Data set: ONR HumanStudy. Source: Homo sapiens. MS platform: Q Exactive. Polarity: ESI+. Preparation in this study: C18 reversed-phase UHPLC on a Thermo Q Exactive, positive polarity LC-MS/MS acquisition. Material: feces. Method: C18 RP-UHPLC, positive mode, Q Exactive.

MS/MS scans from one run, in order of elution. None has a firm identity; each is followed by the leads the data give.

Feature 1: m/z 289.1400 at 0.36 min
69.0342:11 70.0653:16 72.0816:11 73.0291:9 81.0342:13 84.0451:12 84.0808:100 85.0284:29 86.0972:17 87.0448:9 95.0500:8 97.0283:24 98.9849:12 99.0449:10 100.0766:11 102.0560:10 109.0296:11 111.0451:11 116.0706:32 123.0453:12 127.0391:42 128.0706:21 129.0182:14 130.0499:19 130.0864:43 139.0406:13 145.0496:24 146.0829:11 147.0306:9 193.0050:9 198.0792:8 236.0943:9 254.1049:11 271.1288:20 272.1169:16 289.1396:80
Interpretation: C12H21N2O6+; most likely C12H20N2O6 as [M+H]+. No structure assigned.
Peak formulas, by exact mass: m/z 289.1396 C12H21N2O6+ (precursor); m/z 271.1288 C12H19N2O5+ (H2O lost); m/z 146.0829 C9H10N2+•; m/z 145.0496 C6H9O4+ (C6H12N2O2 lost); m/z 130.0864 C6H12NO2+ (C6H9NO4 lost); m/z 130.0499 C5H8NO3+ (C7H13NO3 lost); m/z 129.0182 C5H5O4+ (C7H16N2O2 lost); m/z 128.0706 C6H10NO2+ (C6H11NO4 lost); m/z 127.0391 C6H7O3+ (C6H14N2O3 lost); m/z 116.0706 C5H10NO2+ (C7H11NO4 lost); m/z 111.0451 C6H7O2+ (C6H14N2O4 lost); m/z 102.0560 C4H8NO2+ (C8H13NO4 lost); m/z 100.0766 C5H10NO+ (C7H11NO5 lost); m/z 99.0449 C5H7O2+ (C7H14N2O4 lost); m/z 97.0283 C5H5O2+ (C7H16N2O4 lost); m/z 95.0500 C6H7O+ (C6H14N2O5 lost); m/z 87.0448 C4H7O2+; m/z 86.0972 C5H12N+; m/z 85.0284 C4H5O2+; m/z 84.0808 C5H10N+; m/z 84.0451 C4H6NO+; m/z 81.0342 C5H5O+; m/z 73.0291 C3H5O2+; m/z 72.0816 C4H10N+; m/z 70.0653 C4H8N+; m/z 69.0342 C4H5O+

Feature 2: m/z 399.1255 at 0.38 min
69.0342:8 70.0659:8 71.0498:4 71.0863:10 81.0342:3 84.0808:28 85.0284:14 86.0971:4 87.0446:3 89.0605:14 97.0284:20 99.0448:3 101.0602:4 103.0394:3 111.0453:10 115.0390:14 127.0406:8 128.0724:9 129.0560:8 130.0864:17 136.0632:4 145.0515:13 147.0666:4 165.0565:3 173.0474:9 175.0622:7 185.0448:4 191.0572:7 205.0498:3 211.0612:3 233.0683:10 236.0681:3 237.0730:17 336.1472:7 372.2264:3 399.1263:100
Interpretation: Mass differences fit C6H10O5 to 237.0730. Low-mass fragments fit 115.0390 C5H7O3+, 103.0394 C4H7O3+, 101.0602 C5H9O2+, 99.0448 C5H7O2+, 89.0605 C4H9O2+, 87.0446 C4H7O2+, 86.0971 C5H12N+, 85.0284 C4H5O2+, 84.0808 C5H10N+, 81.0342 C5H5O+, 71.0863 C5H11+, 71.0498 C4H7O+, 70.0659 C4H8N+, 69.0342 C4H5O+. Commonly read as 89.0605 (polyethylene glycol unit), 84.0808 (lysine or pipecolate immonium), 70.0659 (proline immonium), though other structures fit.

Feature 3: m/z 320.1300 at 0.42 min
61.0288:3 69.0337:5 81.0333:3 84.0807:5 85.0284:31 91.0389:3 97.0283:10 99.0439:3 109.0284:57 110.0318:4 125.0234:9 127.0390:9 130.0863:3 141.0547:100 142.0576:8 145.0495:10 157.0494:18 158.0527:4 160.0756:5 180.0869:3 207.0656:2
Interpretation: Low-mass fragments fit 85.0284 C4H5O2+. Formula candidates: C17H19FNO4+, score 0.20.

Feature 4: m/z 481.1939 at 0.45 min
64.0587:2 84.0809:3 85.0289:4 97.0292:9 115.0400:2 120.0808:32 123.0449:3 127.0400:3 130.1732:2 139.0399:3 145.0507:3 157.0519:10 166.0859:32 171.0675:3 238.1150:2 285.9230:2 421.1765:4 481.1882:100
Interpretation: Low-mass fragments fit 123.0449 C7H7O2+, 120.0808 C8H10N+, 97.0292 C5H5O2+, 85.0289 C4H5O2+, 84.0809 C5H10N+. Commonly read as 120.0808 (phenylalanine immonium), though other structures fit.

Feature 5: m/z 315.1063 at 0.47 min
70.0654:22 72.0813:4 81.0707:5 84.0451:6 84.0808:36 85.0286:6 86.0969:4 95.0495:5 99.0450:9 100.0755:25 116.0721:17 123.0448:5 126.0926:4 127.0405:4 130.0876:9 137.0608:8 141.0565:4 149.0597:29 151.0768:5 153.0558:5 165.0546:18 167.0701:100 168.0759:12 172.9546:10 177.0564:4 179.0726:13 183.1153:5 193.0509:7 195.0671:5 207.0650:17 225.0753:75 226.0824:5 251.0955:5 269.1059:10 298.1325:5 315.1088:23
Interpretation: Low-mass fragments fit 137.0608 C8H9O2+, 123.0448 C7H7O2+, 99.0450 C5H7O2+, 85.0286 C4H5O2+, 84.0808 C5H10N+, 84.0451 C4H6NO+, 70.0654 C4H8N+. Commonly read as 84.0808 (lysine or pipecolate immonium), 70.0654 (proline immonium), though other structures fit.

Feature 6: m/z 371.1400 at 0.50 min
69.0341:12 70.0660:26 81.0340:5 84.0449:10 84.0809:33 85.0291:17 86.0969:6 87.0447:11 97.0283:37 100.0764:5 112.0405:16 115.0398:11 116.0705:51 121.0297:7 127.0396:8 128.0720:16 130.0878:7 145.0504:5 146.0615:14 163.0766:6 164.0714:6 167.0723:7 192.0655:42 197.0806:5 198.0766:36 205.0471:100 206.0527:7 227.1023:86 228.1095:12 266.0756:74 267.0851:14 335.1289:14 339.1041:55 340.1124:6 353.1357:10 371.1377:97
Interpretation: Low-mass fragments fit 127.0396 C6H7O3+, 116.0705 C5H10NO2+, 112.0405 C5H6NO2+, 100.0764 C5H10NO+, 87.0447 C4H7O2+, 86.0969 C5H12N+, 85.0291 C4H5O2+, 84.0809 C5H10N+, 84.0449 C4H6NO+, 70.0660 C4H8N+, 69.0341 C4H5O+. Commonly read as 84.0809 (lysine or pipecolate immonium), 70.0660 (proline immonium), though other structures fit.

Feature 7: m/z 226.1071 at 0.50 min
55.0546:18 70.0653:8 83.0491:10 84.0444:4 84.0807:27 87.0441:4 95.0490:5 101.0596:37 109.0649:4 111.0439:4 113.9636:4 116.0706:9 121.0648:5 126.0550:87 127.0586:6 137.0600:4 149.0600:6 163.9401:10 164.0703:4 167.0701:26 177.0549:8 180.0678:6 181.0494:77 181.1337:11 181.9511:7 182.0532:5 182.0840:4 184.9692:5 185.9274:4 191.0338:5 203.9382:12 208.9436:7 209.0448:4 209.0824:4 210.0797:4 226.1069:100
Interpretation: C11H16NO4+; most likely C11H15NO4 as [M+H]+. No structure assigned.
Peak formulas, by exact mass: m/z 226.1069 C11H16NO4+ (precursor); m/z 181.0494 C9H9O4+ (C2H7N lost); m/z 177.0549 C10H9O3+ (CH7NO lost); m/z 167.0701 C9H11O3+ (C2H5NO lost); m/z 164.0703 C9H10NO2+ (C2H6O2 lost); m/z 149.0600 C9H9O2+ (C2H7NO2 lost); m/z 137.0600 C8H9O2+ (C3H7NO2 lost); m/z 126.0550 C6H8NO2+ (C5H8O2 lost); m/z 121.0648 C8H9O+ (C3H7NO3 lost); m/z 116.0706 C5H10NO2+ (C6H6O2 lost); m/z 111.0439 C6H7O2+ (C5H9NO2 lost); m/z 109.0649 C7H9O+ (C4H7NO3 lost); m/z 101.0596 C5H9O2+ (C6H7NO2 lost); m/z 95.0490 C6H7O+ (C5H9NO3 lost); m/z 87.0441 C4H7O2+ (C7H9NO2 lost); m/z 84.0807 C5H10N+ (C6H6O4 lost); m/z 84.0444 C4H6NO+ (C7H10O3 lost); m/z 83.0491 C5H7O+ (C6H9NO3 lost); m/z 70.0653 C4H8N+ (C7H8O4 lost); m/z 55.0546 C4H7+ (C7H9NO4 lost)

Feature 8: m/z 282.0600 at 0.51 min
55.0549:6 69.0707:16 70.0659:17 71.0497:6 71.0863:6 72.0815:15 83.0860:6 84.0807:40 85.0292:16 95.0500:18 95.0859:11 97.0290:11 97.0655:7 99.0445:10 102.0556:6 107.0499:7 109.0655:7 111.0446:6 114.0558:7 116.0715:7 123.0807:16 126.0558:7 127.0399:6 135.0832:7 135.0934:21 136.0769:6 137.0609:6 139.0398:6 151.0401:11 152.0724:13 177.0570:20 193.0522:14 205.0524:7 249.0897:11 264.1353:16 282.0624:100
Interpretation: Low-mass fragments fit 137.0609 C8H9O2+, 126.0558 C6H8NO2+, 116.0715 C5H10NO2+, 114.0558 C5H8NO2+, 111.0446 C6H7O2+, 109.0655 C7H9O+, 107.0499 C7H7O+, 102.0556 C4H8NO2+, 97.0655 C6H9O+, 97.0290 C5H5O2+, 95.0500 C6H7O+, 85.0292 C4H5O2+, 84.0807 C5H10N+, 72.0815 C4H10N+, 71.0863 C5H11+, 71.0497 C4H7O+, 70.0659 C4H8N+, 69.0707 C5H9+, 55.0549 C4H7+. Commonly read as 84.0807 (lysine or pipecolate immonium), 70.0659 (proline immonium), though other structures fit.

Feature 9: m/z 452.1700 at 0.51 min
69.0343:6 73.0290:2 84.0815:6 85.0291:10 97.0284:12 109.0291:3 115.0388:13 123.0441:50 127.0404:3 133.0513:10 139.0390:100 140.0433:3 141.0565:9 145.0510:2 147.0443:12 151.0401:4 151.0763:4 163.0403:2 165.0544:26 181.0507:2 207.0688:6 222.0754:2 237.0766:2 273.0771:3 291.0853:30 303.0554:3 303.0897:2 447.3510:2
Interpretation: Best ion formula, uncertain: C25H26NO7+.
Peak formulas, by exact mass: m/z 291.0853 C15H15O6+ (C10H11NO lost); m/z 165.0544 C9H9O3+; m/z 147.0443 C9H7O2+; m/z 139.0390 C7H7O3+; m/z 123.0441 C7H7O2+; m/z 115.0388 C5H7O3+; m/z 97.0284 C5H5O2+; m/z 85.0291 C4H5O2+; m/z 84.0815 C5H10N+; m/z 69.0343 C4H5O+

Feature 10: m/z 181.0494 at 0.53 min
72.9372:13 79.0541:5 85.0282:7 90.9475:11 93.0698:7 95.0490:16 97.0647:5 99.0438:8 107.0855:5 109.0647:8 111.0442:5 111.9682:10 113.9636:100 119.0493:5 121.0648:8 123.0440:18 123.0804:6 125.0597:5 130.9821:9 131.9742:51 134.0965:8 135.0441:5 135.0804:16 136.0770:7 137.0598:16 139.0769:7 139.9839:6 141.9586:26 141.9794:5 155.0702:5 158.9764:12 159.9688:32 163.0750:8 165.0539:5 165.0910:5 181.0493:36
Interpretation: The ion is C9H9O4+. Much of the strong signal is not assigned to this ion.

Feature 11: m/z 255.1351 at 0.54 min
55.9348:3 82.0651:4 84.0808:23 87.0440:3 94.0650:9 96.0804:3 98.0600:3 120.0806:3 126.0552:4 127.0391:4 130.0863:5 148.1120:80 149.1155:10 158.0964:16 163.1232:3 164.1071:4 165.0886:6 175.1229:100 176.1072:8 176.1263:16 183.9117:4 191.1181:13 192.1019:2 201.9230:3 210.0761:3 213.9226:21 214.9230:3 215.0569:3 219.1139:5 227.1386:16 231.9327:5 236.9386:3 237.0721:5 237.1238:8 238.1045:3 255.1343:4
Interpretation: [M+H]+ of C12H18N2O4; best candidate, uncertain: pyrraline, NC(CCCCn1c(C=O)ccc1CO)C(=O)O. Class: Carboxylic acids and derivatives.
Structure candidates for C12H18N2O4 [M+H]+, most likely first: pyrraline, NC(CCCCn1c(C=O)ccc1CO)C(=O)O: 67%; NC(CCCCc1cc(CO)[nH]c1C=O)C(=O)O: 4%; something else: 29%
Peak formulas, by exact mass: m/z 255.1343 C12H19N2O4+ (precursor); m/z 237.1238 C12H17N2O3+ (H2O lost); m/z 227.1386 C11H19N2O3+ (CO lost); m/z 219.1139 C12H15N2O2+ (2 H2O lost); m/z 191.1181 C11H15N2O+ (CH2O2 + H2O lost); m/z 176.1072 C11H14NO+ (CH5NO3 lost); m/z 175.1229 C11H15N2+ (CH4O4 lost); m/z 164.1071 C10H14NO+ (C2H5NO3 lost); m/z 158.0964 C11H12N+ (CH7NO4 lost); m/z 148.1120 C10H14N+ (C2H5NO4 lost); m/z 130.0863 C6H12NO2+ (C6H7NO2 lost); m/z 127.0391 C6H7O3+ (C6H12N2O lost); m/z 94.0650 C6H8N+ (C6H11NO4 lost); m/z 84.0808 C5H10N+ (C7H9NO4 lost)

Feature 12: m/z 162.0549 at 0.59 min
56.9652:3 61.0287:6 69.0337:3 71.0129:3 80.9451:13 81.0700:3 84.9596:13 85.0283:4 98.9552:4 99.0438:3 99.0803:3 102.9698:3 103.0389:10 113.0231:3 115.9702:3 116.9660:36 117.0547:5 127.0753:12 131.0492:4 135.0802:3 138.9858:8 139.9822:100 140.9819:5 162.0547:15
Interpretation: Reads as magnesium adduct ion (MgC3H12N3OS+).

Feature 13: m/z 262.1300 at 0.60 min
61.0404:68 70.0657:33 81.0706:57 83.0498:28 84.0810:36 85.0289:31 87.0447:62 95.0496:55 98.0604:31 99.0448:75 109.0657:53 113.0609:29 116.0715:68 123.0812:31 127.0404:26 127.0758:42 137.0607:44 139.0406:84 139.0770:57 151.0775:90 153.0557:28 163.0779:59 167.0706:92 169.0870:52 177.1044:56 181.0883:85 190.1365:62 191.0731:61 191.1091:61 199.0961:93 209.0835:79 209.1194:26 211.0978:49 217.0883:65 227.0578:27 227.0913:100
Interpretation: Best ion formula, uncertain: C11H20NO6+. A better scan would help confirm this.
Peak formulas, by exact mass: m/z 227.0913 C11H15O5+ (H2O + NH3 lost); m/z 199.0961 C10H15O4+ (CH5NO2 lost); m/z 169.0870 C9H13O3+ (C2H7NO3 lost); m/z 167.0706 C9H11O3+ (C2H9NO3 lost); m/z 153.0557 C8H9O3+ (C3H11NO3 lost); m/z 137.0607 C8H9O2+ (C3H11NO4 lost); m/z 127.0758 C7H11O2+ (C4H9NO4 lost); m/z 109.0657 C7H9O+ (C4H11NO5 lost); m/z 99.0448 C5H7O2+ (C6H13NO4 lost); m/z 95.0496 C6H7O+ (C5H13NO5 lost); m/z 87.0447 C4H7O2+ (C7H13NO4 lost); m/z 85.0289 C4H5O2+ (C7H15NO4 lost); m/z 83.0498 C5H7O+ (C6H13NO5 lost); m/z 81.0706 C6H9+ (C5H11NO6 lost)

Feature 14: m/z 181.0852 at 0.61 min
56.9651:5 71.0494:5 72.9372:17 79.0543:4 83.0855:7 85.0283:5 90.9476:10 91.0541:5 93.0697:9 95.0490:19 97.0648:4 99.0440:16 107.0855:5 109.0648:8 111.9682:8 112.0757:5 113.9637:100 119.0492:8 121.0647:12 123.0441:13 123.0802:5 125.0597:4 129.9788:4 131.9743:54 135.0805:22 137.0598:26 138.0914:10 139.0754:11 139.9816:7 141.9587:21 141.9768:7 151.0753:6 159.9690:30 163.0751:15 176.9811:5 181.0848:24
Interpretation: Best ion formula, uncertain: C10H13O3+. Much of the strong signal is not assigned to this ion.

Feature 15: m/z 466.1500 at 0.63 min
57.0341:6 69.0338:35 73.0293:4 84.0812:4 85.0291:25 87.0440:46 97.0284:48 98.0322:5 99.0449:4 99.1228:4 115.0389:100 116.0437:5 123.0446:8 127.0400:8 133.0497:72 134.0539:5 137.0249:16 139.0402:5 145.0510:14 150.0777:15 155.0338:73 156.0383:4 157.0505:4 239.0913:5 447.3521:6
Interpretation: Low-mass fragments fit 123.0446 C7H7O2+, 115.0389 C5H7O3+, 87.0440 C4H7O2+, 85.0291 C4H5O2+, 57.0341 C3H5O+.

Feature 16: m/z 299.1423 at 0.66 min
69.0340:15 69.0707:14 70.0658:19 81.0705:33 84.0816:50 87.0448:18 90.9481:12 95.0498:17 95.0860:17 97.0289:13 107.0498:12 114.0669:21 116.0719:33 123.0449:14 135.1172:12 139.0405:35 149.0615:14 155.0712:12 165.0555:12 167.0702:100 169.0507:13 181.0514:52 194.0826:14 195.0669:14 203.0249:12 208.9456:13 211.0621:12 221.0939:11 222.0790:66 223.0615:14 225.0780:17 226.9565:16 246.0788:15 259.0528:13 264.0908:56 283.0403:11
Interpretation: Low-mass fragments fit 135.1172 C10H15+, 123.0449 C7H7O2+, 107.0498 C7H7O+, 97.0289 C5H5O2+, 95.0860 C7H11+, 95.0498 C6H7O+, 87.0448 C4H7O2+, 84.0816 C5H10N+, 81.0705 C6H9+, 70.0658 C4H8N+, 69.0707 C5H9+, 69.0340 C4H5O+. Commonly read as 84.0816 (lysine or pipecolate immonium), 70.0658 (proline immonium), though other structures fit.
